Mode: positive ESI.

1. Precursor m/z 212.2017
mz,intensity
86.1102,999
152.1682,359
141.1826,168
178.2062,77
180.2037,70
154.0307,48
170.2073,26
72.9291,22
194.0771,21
Best ion formula, uncertain: C13H26NO+. This scan alone may not settle the call. Confidence 0.75. Retention time: 27.5 min.

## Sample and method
Source: Homo sapiens
Acquired on: LTQ Orbitrap Velos
Strain: HEK293T
Time: 48 h
Treatment: viral protein NSP5 C145A mutant plasmid
Material: cells
Data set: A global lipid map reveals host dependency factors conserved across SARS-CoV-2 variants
